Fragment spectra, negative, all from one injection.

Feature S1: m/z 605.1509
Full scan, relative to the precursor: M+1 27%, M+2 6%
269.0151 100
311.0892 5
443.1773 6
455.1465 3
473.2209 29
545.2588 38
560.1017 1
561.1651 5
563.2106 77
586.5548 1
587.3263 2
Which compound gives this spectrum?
Best ion formula, uncertain: C28H29O15-. A better scan would help confirm this. Some main peaks are unassigned, so the spectrum may be mixed. Elutes at 3322 s. CE 35.

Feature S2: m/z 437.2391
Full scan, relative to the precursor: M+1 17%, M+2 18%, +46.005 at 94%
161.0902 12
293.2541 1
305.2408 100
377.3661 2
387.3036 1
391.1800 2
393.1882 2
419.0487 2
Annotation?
Best ion formula, uncertain: C20H37O10-. A better scan would help confirm this. Some main peaks are unassigned, so the spectrum may be mixed. Elutes at 3325 s. CE 35.

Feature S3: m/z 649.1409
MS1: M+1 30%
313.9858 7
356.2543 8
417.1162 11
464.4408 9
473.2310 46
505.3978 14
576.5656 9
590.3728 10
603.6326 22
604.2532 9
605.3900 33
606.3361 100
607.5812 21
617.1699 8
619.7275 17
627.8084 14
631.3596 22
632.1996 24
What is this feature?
Best ion formula, uncertain: C29H29O17-. Some main peaks are unassigned, so the spectrum may be mixed. Elutes at 3330 s. CE 35.

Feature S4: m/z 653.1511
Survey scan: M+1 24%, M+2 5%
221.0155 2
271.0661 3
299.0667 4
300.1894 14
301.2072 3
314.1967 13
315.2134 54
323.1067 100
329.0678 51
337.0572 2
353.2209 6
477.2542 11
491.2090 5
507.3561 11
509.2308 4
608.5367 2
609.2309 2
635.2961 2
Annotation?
Best ion formula, uncertain: C32H29O15-. (p = 0.57). Elutes at 3332 s. CE 35.
Assigned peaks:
329.0678: C17H13O7-
323.1067: C23H15O2-
300.1894: C23H24-•

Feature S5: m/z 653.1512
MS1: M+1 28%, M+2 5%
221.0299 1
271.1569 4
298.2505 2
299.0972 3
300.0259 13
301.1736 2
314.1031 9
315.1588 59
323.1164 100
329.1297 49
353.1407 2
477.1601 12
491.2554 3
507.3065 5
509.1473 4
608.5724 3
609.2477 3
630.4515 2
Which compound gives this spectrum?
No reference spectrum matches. Ranked ion formulas (unconfirmed): C24H35N2O15P2-, score 0.22. Elutes at 3334 s. CE 35.

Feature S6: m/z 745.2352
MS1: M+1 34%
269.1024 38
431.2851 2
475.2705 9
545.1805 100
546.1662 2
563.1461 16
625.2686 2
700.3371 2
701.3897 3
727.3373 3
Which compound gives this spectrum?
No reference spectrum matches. Ranked ion formulas (unconfirmed): C37H37N4O13-, score 0.17. Elutes at 3340 s. CE 35.

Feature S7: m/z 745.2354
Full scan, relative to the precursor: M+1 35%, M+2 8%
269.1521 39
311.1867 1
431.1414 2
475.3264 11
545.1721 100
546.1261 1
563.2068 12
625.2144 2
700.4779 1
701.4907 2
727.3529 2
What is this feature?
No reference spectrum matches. Ranked ion formulas (unconfirmed): C28H47N2O17P2-, score 0.30. Elutes at 3342 s. CE 35.

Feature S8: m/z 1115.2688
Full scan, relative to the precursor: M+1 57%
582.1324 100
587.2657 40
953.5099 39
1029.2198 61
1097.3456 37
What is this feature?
Best ion formula, uncertain: C54H51O26-. A better scan would help confirm this. Some main peaks are unassigned, so the spectrum may be mixed. Elutes at 3348 s. CE 35.

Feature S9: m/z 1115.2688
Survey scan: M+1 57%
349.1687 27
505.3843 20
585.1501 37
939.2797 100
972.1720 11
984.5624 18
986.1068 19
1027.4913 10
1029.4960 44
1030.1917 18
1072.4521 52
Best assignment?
Best ion formula, uncertain: C54H51O26-. A better scan would help confirm this. Some main peaks are unassigned, so the spectrum may be mixed. Elutes at 3349 s. CE 35.

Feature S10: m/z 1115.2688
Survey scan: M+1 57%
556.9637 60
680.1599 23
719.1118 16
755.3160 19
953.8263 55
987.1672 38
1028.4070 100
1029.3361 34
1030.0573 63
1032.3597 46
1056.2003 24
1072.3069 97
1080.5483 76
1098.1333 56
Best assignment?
Best ion formula, uncertain: C54H51O26-. A better scan would help confirm this. Some main peaks are unassigned, so the spectrum may be mixed. Elutes at 3351 s. CE 35.

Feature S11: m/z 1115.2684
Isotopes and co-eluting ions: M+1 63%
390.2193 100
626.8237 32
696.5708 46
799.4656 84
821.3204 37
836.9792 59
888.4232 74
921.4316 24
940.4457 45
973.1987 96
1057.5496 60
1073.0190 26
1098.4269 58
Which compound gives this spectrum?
Best ion formula, uncertain: C54H51O26-. A better scan would help confirm this. Some main peaks are unassigned, so the spectrum may be mixed. Elutes at 3353 s. CE 35.

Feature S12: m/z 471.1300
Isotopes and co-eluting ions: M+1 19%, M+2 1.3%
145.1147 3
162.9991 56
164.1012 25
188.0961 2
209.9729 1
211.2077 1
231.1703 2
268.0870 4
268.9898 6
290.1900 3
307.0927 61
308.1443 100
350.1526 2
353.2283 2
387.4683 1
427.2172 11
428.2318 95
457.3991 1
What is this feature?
The ion is C24H23O10-. A better scan would help confirm this. Some main peaks are unassigned, so the spectrum may be mixed. Elutes at 3357 s. CE 35.

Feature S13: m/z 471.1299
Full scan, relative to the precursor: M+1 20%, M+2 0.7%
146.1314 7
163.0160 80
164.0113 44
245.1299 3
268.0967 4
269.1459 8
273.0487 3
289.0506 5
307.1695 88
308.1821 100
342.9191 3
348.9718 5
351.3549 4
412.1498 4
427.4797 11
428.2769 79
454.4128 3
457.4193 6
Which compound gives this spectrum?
The ion is C24H23O10-. A better scan would help confirm this. Some main peaks are unassigned, so the spectrum may be mixed. Elutes at 3358 s. CE 35.

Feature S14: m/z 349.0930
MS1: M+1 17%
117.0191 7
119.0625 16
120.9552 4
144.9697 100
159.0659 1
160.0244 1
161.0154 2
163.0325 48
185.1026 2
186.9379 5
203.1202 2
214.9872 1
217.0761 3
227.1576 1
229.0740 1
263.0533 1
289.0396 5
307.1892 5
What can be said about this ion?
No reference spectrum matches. Ranked ion formulas (unconfirmed): C9H23N2O8P2-, score 0.28. Elutes at 3358 s. CE 35.

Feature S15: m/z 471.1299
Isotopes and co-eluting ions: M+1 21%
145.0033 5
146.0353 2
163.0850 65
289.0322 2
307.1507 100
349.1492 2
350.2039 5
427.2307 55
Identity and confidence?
The ion is C24H23O10-. A better scan would help confirm this. Some main peaks are unassigned, so the spectrum may be mixed. Elutes at 3362 s. CE 35.

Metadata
Listed for the study as a whole: Petroselinum crispum, blank sample
Acquired on: LTQ-FT (Thermo Fisher Scientific)
Sample metadata: organism: Petroselinum crispum; treatment: greenhouse grown, 34S labeled; tissue: shoot
Dataset: LC-MS analysis of parsley
